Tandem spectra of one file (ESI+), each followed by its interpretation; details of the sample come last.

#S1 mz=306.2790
  55.019,1 (C3H3O+)
  55.055,7 (C4H7+)
  67.055,10 (C5H7+)
  69.071,8 (C5H9+)
  79.055,1 (C6H7+)
  81.071,6 (C6H9+)
  83.086,2 (C6H11+)
  85.053,2
  91.055,1 (C7H7+)
  93.070,1 (C7H9+)
  95.086,5 (C7H11+)
  98.061,13 (C5H8NO+)
  105.070,1 (C8H9+)
  109.102,1 (C8H13+ (C12H23NO lost))
  112.076,2 (C6H10NO+ (C14H26 lost))
  154.123,1 (C9H16NO+ (C11H20 lost))
  168.139,1 (C10H18NO+ (C10H18 lost))
  306.279,100 (C20H36NO+ (precursor))
Ion C20H36NO+, likely [M+H]+ of C20H35NO; structure open. Energy setting: 27.5.
Candidates for C20H35NO [M+H]+, with the chance of each: 49% 2-[(8Z,11Z)-heptadeca-8,11-dienyl]-4,5-dihydro-1,3-oxazole, CCCCCC=CCC=CCCCCCCCC1=NCCO1; 51% not listed

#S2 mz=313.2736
  55.055,10 (C4H7+)
  57.034,25 (C3H5O+)
  57.071,73 (C4H9+)
  67.055,14 (C5H7+)
  69.071,13 (C5H9+)
  71.086,47 (C5H11+)
  81.071,18 (C6H9+)
  83.086,14 (C6H11+)
  85.102,23 (C6H13+)
  89.060,3
  95.086,29 (C7H11+)
  97.102,7 (C7H13+)
  103.076,4 (C5H11O2+)
  109.102,12 (C8H13+)
  123.118,5 (C9H15+ (C10H22O3 lost))
  239.237,6 (C16H31O+ (C3H6O2 lost))
  257.247,7 (C16H33O2+ (C3H4O lost))
  313.274,100 (C19H37O3+ (precursor))
Tentatively the lipid MG 16:0 (C19H38O4, [M+H-H2O]+). Energy setting: 27.5.

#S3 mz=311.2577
  55.055,60 (C4H7+)
  57.034,24 (C3H5O+)
  57.071,30 (C4H9+)
  67.055,9 (C5H7+)
  69.071,69 (C5H9+)
  71.086,16 (C5H11+)
  79.055,5 (C6H7+)
  81.071,12 (C6H9+)
  83.086,57 (C6H11+)
  85.102,6 (C6H13+)
  93.070,7 (C7H9+)
  95.086,8 (C7H11+)
  97.065,5 (C6H9O+)
  97.102,41 (C7H13+)
  107.086,6 (C8H11+)
  111.117,11 (C8H15+)
  121.101,7 (C9H13+ (C10H22O3 lost))
  311.258,100 (C19H35O3+ (precursor))
Tentatively the lipid MG 16:1 (C19H36O4, [M+H-H2O]+). Energy setting: 27.5.

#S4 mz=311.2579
  55.055,81 (C4H7+)
  57.034,25 (C3H5O+)
  57.071,36 (C4H9+)
  67.055,11 (C5H7+)
  69.071,80 (C5H9+)
  71.086,20 (C5H11+)
  79.055,7 (C6H7+)
  81.071,15 (C6H9+)
  83.086,67 (C6H11+)
  85.102,8 (C6H13+)
  93.070,8 (C7H9+)
  95.086,10 (C7H11+)
  97.065,7 (C6H9O+)
  97.102,47 (C7H13+)
  107.086,6 (C8H11+)
  111.117,15 (C8H15+)
  121.101,8 (C9H13+ (C10H22O3 lost))
  311.258,100 (C19H35O3+ (precursor))
Tentatively the lipid MG 16:1 (C19H36O4, [M+H-H2O]+). Energy setting: 27.5.

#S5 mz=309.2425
  55.055,25 (C4H7+)
  67.055,58 (C5H7+)
  69.071,19 (C5H9+)
  71.086,58 (C5H11+)
  79.055,52 (C6H7+)
  81.071,65 (C6H9+)
  91.055,32 (C7H7+)
  93.071,72 (C7H9+)
  95.086,53 (C7H11+)
  99.081,49 (C6H11O+)
  105.070,21 (C8H9+)
  107.086,42 (C8H11+)
  109.102,19 (C8H13+)
  121.101,33 (C9H13+ (C10H20O3 lost))
  135.117,36 (C10H15+ (C9H18O3 lost))
  151.112,20 (C10H15O+ (C9H18O2 lost))
  179.143,100 (C12H19O+ (C7H14O2 lost))
  277.216,52 (C18H29O2+ (CH4O lost))
Tentatively the lipid FA 18:3;O methyl ester (C19H32O3, [M+H]+). Energy setting: 27.5.

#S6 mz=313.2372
  55.055,26 (C4H7+)
  57.071,54 (C4H9+)
  58.066,74
  67.055,48 (C5H7+)
  69.071,27 (C5H9+)
  71.086,29 (C5H11+)
  79.055,24 (C6H7+)
  81.071,53 (C6H9+)
  83.086,19 (C6H11+)
  85.102,21 (C6H13+)
  93.070,33 (C7H9+)
  95.050,24 (C6H7O+)
  95.086,64 (C7H11+)
  107.086,18 (C8H11+)
  109.102,19 (C8H13+)
  110.097,17
  211.123,19
  296.295,100
Best ion formula, uncertain: C18H33O4+. Class: Fatty Acyls. Energy setting: 27.5.

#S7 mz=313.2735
  55.055,5 (C4H7+)
  57.034,10 (C3H5O+)
  57.071,45 (C4H9+)
  67.055,8 (C5H7+)
  69.071,8 (C5H9+)
  71.086,30 (C5H11+)
  81.071,11 (C6H9+)
  83.086,8 (C6H11+)
  85.102,16 (C6H13+)
  95.086,16 (C7H11+)
  97.102,4 (C7H13+)
  109.102,8 (C8H13+)
  123.117,2 (C9H15+ (C10H22O3 lost))
  239.237,2 (C16H31O+ (C3H6O2 lost))
  257.247,2 (C16H33O2+ (C3H4O lost))
  313.273,100 (C19H37O3+ (precursor))
Probably MG 16:0, C19H38O4, as [M+H-H2O]+. Energy setting: 27.5.

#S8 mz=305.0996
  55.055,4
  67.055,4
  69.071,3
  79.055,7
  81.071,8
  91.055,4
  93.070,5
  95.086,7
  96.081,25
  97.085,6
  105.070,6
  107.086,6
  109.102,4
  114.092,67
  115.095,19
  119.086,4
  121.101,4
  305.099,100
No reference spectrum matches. Formula: undetermined. Small ions: 121.101 C9H13+, 119.086 C9H11+, 114.092 C6H12NO+, 109.102 C8H13+, 107.086 C8H11+, 105.070 C8H9+, 96.081 C6H10N+, 95.086 C7H11+, 93.070 C7H9+, 91.055 C7H7+, 81.071 C6H9+. Energy setting: 27.5.

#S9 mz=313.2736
  55.055,11 (C4H7+)
  57.034,25 (C3H5O+)
  57.071,74 (C4H9+)
  67.055,15 (C5H7+)
  69.071,12 (C5H9+)
  71.086,46 (C5H11+)
  81.071,19 (C6H9+)
  83.086,16 (C6H11+)
  85.102,22 (C6H13+)
  89.060,4
  95.086,27 (C7H11+)
  97.102,7 (C7H13+)
  109.102,11 (C8H13+)
  123.117,6 (C9H15+ (C10H22O3 lost))
  239.237,5 (C16H31O+ (C3H6O2 lost))
  257.248,7 (C16H33O2+ (C3H4O lost))
  313.274,100 (C19H37O3+ (precursor))
Probably MG 16:0, C19H38O4, as [M+H-H2O]+. Energy setting: 27.5.

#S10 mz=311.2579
  55.055,54 (C4H7+)
  57.034,33 (C3H5O+)
  57.071,21 (C4H9+)
  67.055,40 (C5H7+)
  69.071,74 (C5H9+)
  71.086,10 (C5H11+)
  79.055,18 (C6H7+)
  81.071,47 (C6H9+)
  83.086,45 (C6H11+)
  93.070,23 (C7H9+)
  95.086,37 (C7H11+)
  97.065,9 (C6H9O+)
  97.102,23 (C7H13+)
  107.086,17 (C8H11+)
  109.102,13 (C8H13+)
  121.101,24 (C9H13+ (C10H22O3 lost))
  135.117,18 (C10H15+ (C9H20O3 lost))
  311.258,100 (C19H35O3+ (precursor))
Tentatively the lipid MG 16:1 (C19H36O4, [M+H-H2O]+). Energy setting: 27.5.

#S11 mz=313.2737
  55.055,9 (C4H7+)
  57.034,20 (C3H5O+)
  57.071,57 (C4H9+)
  67.055,13 (C5H7+)
  69.017,5
  69.071,12 (C5H9+)
  71.086,40 (C5H11+)
  81.071,15 (C6H9+)
  83.086,12 (C6H11+)
  85.102,20 (C6H13+)
  89.060,3
  95.086,21 (C7H11+)
  97.102,7 (C7H13+)
  109.102,10 (C8H13+)
  123.117,5 (C9H15+ (C10H22O3 lost))
  239.236,5
  257.248,6 (C16H33O2+ (C3H4O lost))
  313.273,100 (C19H37O3+ (precursor))
Probably MG 16:0, C19H38O4, as [M+H-H2O]+. Energy setting: 27.5.

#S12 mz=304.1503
  56.050,14 (C3H6N+)
  58.066,16 (C3H8N+)
  70.066,35 (C4H8N+)
  72.082,17 (C4H10N+)
  84.045,7 (C4H6NO+)
  84.081,7 (C5H10N+)
  86.061,16 (C4H8NO+)
  102.055,9 (C4H8NO2+)
  114.055,54 (C5H8NO2+ (C7H14N2O4 lost))
  124.076,7 (C7H10NO+ (C5H12N2O5 lost))
  141.102,11 (C7H13N2O+ (C5H9NO5 lost))
  142.086,6 (C7H12NO2+ (C5H10N2O4 lost))
  144.102,9 (C7H14NO2+ (C5H8N2O4 lost))
  157.097,6 (C7H13N2O2+ (C5H9NO4 lost))
  175.119,13
  185.092,100 (C8H13N2O3+ (C4H9NO3 lost))
  286.139,51 (C12H20N3O5+ (H2O lost))
  286.201,15
[M+H]+ of C12H21N3O6, probably Nicotianamine, NC(CCNC(CCN1CCC1C(=O)O)C(=O)O)C(=O)O. Class: Carboxylic acids and derivatives. Energy setting: 27.5.
Candidates for C12H21N3O6 [M+H]+, with the chance of each: 72% Nicotianamine, NC(CCNC(CCN1CCC1C(=O)O)C(=O)O)C(=O)O; 28% not listed

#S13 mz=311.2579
  55.055,58 (C4H7+)
  57.034,24 (C3H5O+)
  57.071,27 (C4H9+)
  67.055,9 (C5H7+)
  69.071,66 (C5H9+)
  71.086,19 (C5H11+)
  79.055,6 (C6H7+)
  81.071,14 (C6H9+)
  83.086,57 (C6H11+)
  85.102,7 (C6H13+)
  93.071,7 (C7H9+)
  95.086,8 (C7H11+)
  97.065,7 (C6H9O+)
  97.102,42 (C7H13+)
  111.117,14 (C8H15+)
  121.101,7 (C9H13+ (C10H22O3 lost))
  135.117,6 (C10H15+ (C9H20O3 lost))
  311.258,100 (C19H35O3+ (precursor))
Tentatively the lipid MG 16:1 (C19H36O4, [M+H-H2O]+). Energy setting: 27.5.

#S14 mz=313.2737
  55.055,15 (C4H7+)
  57.034,30 (C3H5O+)
  57.071,81 (C4H9+)
  67.055,14 (C5H7+)
  69.071,15 (C5H9+)
  71.086,47 (C5H11+)
  81.071,22 (C6H9+)
  83.086,16 (C6H11+)
  85.102,26 (C6H13+)
  89.060,5
  95.086,28 (C7H11+)
  97.102,9 (C7H13+)
  103.076,4 (C5H11O2+)
  109.101,14 (C8H13+)
  123.117,6 (C9H15+ (C10H22O3 lost))
  239.237,4 (C16H31O+ (C3H6O2 lost))
  257.248,6 (C16H33O2+ (C3H4O lost))
  313.274,100 (C19H37O3+ (precursor))
Probably MG 16:0, C19H38O4, as [M+H-H2O]+. Energy setting: 27.5.

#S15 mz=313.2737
  55.055,5 (C4H7+)
  57.034,8 (C3H5O+)
  57.071,39 (C4H9+)
  67.055,8 (C5H7+)
  69.071,6 (C5H9+)
  71.086,25 (C5H11+)
  81.071,10 (C6H9+)
  83.086,7 (C6H11+)
  85.102,14 (C6H13+)
  95.086,14 (C7H11+)
  97.102,4 (C7H13+)
  109.102,6 (C8H13+)
  123.117,2 (C9H15+ (C10H22O3 lost))
  239.237,2 (C16H31O+ (C3H6O2 lost))
  313.274,100 (C19H37O3+ (precursor))
Probably MG 16:0, C19H38O4, as [M+H-H2O]+. Energy setting: 27.5.
